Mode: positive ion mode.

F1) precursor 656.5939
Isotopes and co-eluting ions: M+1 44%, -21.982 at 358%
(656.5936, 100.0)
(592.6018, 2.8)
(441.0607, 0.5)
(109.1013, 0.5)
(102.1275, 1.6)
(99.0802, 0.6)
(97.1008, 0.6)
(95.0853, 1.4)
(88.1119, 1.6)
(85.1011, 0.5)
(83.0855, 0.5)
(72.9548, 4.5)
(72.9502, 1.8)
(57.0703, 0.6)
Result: Composition C41H79NNaO3+; not identified further. Class: Sphingolipids. Another ion of the same compound would help confirm this. Confidence 0.98. Retention 21.9 min. CE 27.5.
Peak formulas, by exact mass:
656.5936: C41H79NNaO3+ precursor
592.6018: C39H78NO2+
109.1013: C8H13+
102.1275: C6H16N+
99.0802: C6H11O+
97.1008: C7H13+
95.0853: C7H11+
88.1119: C5H14N+
85.1011: C6H13+
83.0855: C6H11+
57.0703: C4H9+

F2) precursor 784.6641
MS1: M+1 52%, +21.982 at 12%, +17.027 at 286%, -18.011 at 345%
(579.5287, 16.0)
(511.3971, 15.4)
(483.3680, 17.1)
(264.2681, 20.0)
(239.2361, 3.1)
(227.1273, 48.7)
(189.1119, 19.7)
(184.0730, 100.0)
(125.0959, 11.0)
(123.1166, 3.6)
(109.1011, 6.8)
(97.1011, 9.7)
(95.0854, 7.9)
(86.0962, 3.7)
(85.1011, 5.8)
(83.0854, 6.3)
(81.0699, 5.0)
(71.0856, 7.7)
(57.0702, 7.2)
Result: Low-mass fragments fit 125.0959 C8H13O+, 109.1011 C8H13+, 97.1011 C7H13+, 95.0854 C7H11+, 85.1011 C6H13+, 83.0854 C6H11+, 81.0699 C6H9+, 71.0856 C5H11+, 57.0702 C4H9+. Retention 21.9 min. CE 27.5.

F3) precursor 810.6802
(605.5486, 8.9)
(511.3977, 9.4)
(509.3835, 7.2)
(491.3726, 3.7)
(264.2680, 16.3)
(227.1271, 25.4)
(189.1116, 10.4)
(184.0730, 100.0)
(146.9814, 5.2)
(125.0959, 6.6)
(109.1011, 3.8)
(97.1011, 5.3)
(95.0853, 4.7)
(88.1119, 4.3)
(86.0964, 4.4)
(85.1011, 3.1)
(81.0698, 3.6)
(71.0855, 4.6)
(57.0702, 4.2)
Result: Low-mass fragments fit 125.0959 C8H13O+, 97.1011 C7H13+. The spectrum may be mixed. Retention 21.9 min. CE 27.5.

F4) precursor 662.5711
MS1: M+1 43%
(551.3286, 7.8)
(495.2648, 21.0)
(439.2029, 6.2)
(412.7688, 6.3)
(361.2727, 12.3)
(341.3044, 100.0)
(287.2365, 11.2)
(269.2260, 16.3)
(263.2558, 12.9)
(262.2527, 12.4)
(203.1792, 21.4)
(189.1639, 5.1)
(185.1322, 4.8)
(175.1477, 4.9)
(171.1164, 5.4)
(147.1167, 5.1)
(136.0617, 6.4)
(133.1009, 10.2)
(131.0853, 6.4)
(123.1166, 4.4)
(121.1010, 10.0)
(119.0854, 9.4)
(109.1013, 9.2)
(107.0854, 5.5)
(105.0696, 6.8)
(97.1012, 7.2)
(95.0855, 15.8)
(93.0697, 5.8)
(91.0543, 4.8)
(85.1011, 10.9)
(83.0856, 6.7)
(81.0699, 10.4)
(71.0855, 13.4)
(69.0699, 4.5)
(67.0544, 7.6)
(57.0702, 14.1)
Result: C41H76NO5+; most likely C41H72O5 as [M+NH4]+. No structure assigned. Class: Glycerolipids. Confidence 0.80. Retention 22.0 min. CE 27.5.
Peak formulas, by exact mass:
361.2727: C23H37O3+
341.3044: C21H41O3+
287.2365: C20H31O+
269.2260: C20H29+
262.2527: C18H32N+
203.1792: C15H23+
189.1639: C14H21+
185.1322: C14H17+
175.1477: C13H19+
171.1164: C13H15+
147.1167: C11H15+
133.1009: C10H13+
131.0853: C10H11+
123.1166: C9H15+
121.1010: C9H13+
119.0854: C9H11+
109.1013: C8H13+
107.0854: C8H11+
105.0696: C8H9+
97.1012: C7H13+
95.0855: C7H11+
93.0697: C7H9+
91.0543: C7H7+
85.1011: C6H13+
83.0856: C6H11+
81.0699: C6H9+
71.0855: C5H11+
69.0699: C5H9+
67.0544: C5H7+
57.0702: C4H9+

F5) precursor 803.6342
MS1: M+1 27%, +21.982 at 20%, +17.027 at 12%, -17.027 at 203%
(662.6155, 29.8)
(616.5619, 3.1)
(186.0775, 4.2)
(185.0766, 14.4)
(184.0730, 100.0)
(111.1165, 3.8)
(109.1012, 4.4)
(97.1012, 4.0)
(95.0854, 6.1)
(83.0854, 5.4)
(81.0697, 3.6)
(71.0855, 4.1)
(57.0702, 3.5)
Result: Composition C45H89NO8P+; not identified further. Class: Glycerophospholipids. The selected precursor is its M+1 isotope peak. Confidence 0.97. Retention 22.0 min. CE 27.5.

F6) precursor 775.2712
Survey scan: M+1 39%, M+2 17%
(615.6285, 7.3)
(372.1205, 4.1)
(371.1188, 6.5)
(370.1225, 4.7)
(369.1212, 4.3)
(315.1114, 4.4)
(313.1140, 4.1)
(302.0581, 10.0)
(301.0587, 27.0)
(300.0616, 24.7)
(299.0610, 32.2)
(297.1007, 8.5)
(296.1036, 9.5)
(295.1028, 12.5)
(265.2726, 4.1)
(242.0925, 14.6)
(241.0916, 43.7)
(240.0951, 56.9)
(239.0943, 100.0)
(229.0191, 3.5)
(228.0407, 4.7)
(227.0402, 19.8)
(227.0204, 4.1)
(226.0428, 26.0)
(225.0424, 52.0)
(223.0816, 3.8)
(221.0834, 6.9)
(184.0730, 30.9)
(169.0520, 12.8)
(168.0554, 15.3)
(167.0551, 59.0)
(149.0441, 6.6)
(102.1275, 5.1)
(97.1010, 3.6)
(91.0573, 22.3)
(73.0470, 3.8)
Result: Low-mass fragments fit 168.0554 C10H6N3+, 149.0441 C5H9O5+, 102.1275 C6H16N+. Retention 22.0 min. CE 27.5.

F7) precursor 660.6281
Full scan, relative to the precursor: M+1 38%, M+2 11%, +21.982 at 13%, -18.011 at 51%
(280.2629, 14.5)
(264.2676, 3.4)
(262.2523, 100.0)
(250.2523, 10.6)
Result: A weak lead: Cer 43:3;O2, C43H81NO3, [M+H]+. Confidence 0.59. Retention 22.0 min. CE 27.5.
Peak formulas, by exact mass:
280.2629: C18H34NO+
262.2523: C18H32N+
250.2523: C17H32N+

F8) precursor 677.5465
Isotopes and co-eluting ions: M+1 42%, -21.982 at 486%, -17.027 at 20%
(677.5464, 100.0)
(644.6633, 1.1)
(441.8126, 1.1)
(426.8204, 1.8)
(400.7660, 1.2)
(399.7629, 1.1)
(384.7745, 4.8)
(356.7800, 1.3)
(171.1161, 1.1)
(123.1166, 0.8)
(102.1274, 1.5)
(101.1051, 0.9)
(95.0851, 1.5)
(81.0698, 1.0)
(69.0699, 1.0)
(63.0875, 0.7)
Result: Low-mass fragments fit 171.1161 C13H15+, 123.1166 C9H15+, 102.1274 C6H16N+, 95.0851 C7H11+, 81.0698 C6H9+, 69.0699 C5H9+. Retention 22.0 min. CE 27.5.

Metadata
Mass spectrometer: Thermo Q Exactive Orbitrap
This injection: method: positive mode; run type: pooled QC; treatment: Control Diet; chromatography: Reversed phase; Imtakt Cadenza CD-C18 (150 x 2.1mm, 3um); sample source: Heart; material: Heart
Study: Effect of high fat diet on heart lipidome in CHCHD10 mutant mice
